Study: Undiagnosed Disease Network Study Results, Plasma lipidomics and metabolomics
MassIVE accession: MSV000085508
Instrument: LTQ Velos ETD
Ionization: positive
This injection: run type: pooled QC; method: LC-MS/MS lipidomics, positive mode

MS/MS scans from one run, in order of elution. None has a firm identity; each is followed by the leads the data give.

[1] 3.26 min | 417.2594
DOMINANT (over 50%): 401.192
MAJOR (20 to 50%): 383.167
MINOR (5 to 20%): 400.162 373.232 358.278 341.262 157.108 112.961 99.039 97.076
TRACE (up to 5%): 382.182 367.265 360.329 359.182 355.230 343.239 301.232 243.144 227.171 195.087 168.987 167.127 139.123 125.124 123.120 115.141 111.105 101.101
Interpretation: Low-mass fragments fit 157.108 C6H13N4O+, 97.076 C5H9N2+.

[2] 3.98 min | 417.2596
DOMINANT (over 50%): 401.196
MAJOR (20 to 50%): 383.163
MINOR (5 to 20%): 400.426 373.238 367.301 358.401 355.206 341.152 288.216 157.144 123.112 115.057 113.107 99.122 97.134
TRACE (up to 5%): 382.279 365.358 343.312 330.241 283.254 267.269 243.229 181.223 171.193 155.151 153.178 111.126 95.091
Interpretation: Low-mass fragments fit 157.144 C7H17N4+, 113.107 C6H13N2+.

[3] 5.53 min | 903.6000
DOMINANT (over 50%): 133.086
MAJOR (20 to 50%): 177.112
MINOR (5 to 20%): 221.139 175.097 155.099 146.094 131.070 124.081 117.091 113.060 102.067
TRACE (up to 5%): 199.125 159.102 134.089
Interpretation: Low-mass fragments fit 133.086 C6H13O3+, 131.070 C6H11O3+, 117.091 C6H13O2+, 113.060 C6H9O2+. Often a marker: 133.086 (polyethylene glycol unit); isomers are possible.
